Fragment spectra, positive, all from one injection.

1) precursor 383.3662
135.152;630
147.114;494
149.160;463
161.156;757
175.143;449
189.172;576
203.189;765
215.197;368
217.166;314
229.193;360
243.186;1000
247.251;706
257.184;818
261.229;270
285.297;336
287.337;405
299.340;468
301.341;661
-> Composition C28H47+; not identified further. A better scan would help confirm this. Some main peaks are unassigned, so the spectrum may be mixed. Retention time: 1736 s.

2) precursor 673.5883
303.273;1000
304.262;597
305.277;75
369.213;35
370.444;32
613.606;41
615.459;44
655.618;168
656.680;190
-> Composition C45H78NaO2+; not identified further. A better scan would help confirm this. Retention time: 1741 s.

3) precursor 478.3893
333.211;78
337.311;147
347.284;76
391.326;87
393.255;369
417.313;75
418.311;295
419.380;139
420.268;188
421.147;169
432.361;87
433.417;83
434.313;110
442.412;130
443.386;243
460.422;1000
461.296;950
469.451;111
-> Best ion formula, uncertain: C29H52NO4+. A better scan would help confirm this. Some main peaks are unassigned, so the spectrum may be mixed. Retention time: 1747 s.

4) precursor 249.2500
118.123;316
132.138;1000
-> No annotation. Retention time: 1747 s.

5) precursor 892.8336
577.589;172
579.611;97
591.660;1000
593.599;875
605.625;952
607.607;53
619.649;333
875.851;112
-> Best ion formula, uncertain: C56H110NO6+. A better scan would help confirm this. Retention time: 1749 s.

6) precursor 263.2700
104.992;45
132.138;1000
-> Best ion formula, uncertain: C14H35N2O2+. Estimated probability 0.74. Retention time: 1750 s.
Peaks:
  132.138 C7H18NO+

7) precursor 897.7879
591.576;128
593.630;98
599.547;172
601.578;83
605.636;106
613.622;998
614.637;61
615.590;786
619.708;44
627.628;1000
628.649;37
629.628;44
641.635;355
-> Likely formula C56H106O6 ([M+Na]+, ion C56H106NaO6+). A better scan would help confirm this. Estimated probability 0.77. Retention time: 1751 s.
Peaks:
  601.578 C37H77O5+
  615.590 C38H79O5+
  627.628 C40H83O4+

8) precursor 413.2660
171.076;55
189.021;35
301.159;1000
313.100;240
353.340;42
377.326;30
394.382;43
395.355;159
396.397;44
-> Best ion formula, uncertain: C24H38NaO4+. A better scan would help confirm this. Some main peaks are unassigned, so the spectrum may be mixed. Retention time: 1752 s.

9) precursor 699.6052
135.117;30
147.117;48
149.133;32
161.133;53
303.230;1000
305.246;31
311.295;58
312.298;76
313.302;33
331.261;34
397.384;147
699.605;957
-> [M+Na]+ of C47H80O2; a weak lead is SE 29:1/18:2, CCCCCC=CCC=CCCCCCCCC(=O)OC1CCC2(C)C(=CCC3C2CCC2(C)C(C(C)CCC(CC)C(C)C)CCC32)C1 or something close to it. Estimated probability 0.59. Retention time: 1754 s.
Candidates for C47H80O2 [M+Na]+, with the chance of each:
  SE 29:1/18:2, CCCCCC=CCC=CCCCCCCCC(=O)OC1CCC2(C)C(=CCC3C2CCC2(C)C(C(C)CCC(CC)C(C)C)CCC32)C1: 0.59
  CCCCCC1CC1CC1CC1CCCCCCCC(=O)OC1CCC2(C)C(=CCC3C2CCC2(C)C(C(C)CCCC(C)C)CCC32)C1: 0.04
  none of these: 0.37
Peaks:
  147.117 C11H15+
  161.133 C12H17+
  303.230 C18H32NaO2+
  311.295 C20H39O2+
  397.384 C29H49+
  699.605 C47H80NaO2+ precursor

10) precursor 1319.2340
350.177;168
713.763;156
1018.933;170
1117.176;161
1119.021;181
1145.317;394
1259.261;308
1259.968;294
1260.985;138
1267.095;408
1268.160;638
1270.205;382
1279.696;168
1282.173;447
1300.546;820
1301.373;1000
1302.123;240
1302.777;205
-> Composition C90H160NO4+; not identified further. This ion alone may not settle the call. Retention time: 1758 s.

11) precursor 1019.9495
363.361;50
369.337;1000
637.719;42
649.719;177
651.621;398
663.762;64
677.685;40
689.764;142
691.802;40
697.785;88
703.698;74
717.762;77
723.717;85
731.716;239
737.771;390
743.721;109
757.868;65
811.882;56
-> Best ion formula, uncertain: C72H123O2+. A better scan would help confirm this. Some main peaks are unassigned, so the spectrum may be mixed. Retention time: 1760 s.

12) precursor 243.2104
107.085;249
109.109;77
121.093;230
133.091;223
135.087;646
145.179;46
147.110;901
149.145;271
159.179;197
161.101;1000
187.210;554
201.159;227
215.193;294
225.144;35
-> Composition C18H27+; not identified further. A better scan would help confirm this. Some main peaks are unassigned, so the spectrum may be mixed. Retention time: 1761 s.

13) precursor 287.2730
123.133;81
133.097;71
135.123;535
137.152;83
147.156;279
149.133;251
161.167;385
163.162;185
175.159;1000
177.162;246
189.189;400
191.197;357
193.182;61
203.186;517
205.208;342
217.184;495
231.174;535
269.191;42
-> Composition C21H35+; not identified further. A better scan would help confirm this. Some main peaks are unassigned, so the spectrum may be mixed. Retention time: 1763 s.

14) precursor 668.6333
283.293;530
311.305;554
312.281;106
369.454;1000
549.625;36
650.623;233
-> Composition C45H82NO2+; not identified further. A better scan would help confirm this. Retention time: 1764 s.

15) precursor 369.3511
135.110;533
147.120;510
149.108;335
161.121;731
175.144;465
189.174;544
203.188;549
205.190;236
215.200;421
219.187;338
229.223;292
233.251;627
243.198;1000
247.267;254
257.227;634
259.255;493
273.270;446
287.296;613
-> Best ion formula, uncertain: C27H45+. A better scan would help confirm this. Some main peaks are unassigned, so the spectrum may be mixed. Retention time: 1766 s.

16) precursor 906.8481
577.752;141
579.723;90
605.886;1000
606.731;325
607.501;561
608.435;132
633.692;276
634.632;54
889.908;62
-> Best ion formula, uncertain: C57H112NO6+. Some main peaks are unassigned, so the spectrum may be mixed. Retention time: 1767 s.

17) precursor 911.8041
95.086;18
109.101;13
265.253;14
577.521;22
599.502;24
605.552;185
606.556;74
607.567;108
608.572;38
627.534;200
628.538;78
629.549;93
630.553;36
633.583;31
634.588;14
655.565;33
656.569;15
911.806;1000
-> Likely formula C57H108O6 ([M+Na]+, ion C57H108NaO6+). Class: Glycerolipids. Estimated probability 0.87. Retention time: 1768 s.
Peaks:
  95.086 C7H11+
  109.101 C8H13+
  265.253 C18H33O+
  577.521 C37H69O4+
  599.502 C37H68NaO4+
  605.552 C39H73O4+
  627.534 C39H72NaO4+
  633.583 C41H77O4+
  655.565 C41H76NaO4+
  911.806 C57H108NaO6+ precursor

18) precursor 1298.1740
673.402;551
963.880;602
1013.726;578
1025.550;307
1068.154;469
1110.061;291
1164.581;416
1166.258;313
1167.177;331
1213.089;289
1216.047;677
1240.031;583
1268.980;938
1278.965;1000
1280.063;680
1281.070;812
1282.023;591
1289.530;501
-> Composition C90H153O4+; not identified further. This ion alone may not settle the call. Retention time: 1770 s.

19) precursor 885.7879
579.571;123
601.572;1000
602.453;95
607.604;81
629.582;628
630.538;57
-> Best ion formula, uncertain: C55H106NaO6+. Retention time: 1771 s.

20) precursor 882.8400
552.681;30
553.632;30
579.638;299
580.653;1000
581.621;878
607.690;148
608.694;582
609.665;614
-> Best ion formula, uncertain: C55H110NO6+. What was isolated is the M+2 isotope of that ion. Retention time: 1774 s.

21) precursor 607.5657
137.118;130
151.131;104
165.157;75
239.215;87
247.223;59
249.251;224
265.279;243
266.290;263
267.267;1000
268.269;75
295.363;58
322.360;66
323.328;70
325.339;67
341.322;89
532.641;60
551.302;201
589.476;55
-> Best ion formula, uncertain: C39H75O4+. Retention time: 1775 s.

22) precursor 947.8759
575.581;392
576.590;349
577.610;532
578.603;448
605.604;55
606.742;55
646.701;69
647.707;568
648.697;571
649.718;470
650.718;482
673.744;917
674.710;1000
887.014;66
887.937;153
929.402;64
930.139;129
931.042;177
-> Best ion formula, uncertain: C59H115N2O6+. A better scan would help confirm this. Retention time: 1775 s.

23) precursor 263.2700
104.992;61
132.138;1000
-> Best ion formula, uncertain: C14H35N2O2+. Estimated probability 0.74. Retention time: 1782 s.
Peaks:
  132.138 C7H18NO+

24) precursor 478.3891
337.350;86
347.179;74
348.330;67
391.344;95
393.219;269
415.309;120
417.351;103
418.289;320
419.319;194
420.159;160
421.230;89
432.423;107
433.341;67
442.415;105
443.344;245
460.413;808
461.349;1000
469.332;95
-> Best ion formula, uncertain: C29H52NO4+. Retention time: 1787 s.

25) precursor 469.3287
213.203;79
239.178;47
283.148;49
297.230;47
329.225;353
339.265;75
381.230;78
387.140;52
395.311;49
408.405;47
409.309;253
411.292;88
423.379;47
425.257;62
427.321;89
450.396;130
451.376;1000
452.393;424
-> Best ion formula, uncertain: C28H46NaO4+. This ion alone may not settle the call. Retention time: 1791 s.

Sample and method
Source: Homo sapiens
Instrument: LTQ Velos ETD
Study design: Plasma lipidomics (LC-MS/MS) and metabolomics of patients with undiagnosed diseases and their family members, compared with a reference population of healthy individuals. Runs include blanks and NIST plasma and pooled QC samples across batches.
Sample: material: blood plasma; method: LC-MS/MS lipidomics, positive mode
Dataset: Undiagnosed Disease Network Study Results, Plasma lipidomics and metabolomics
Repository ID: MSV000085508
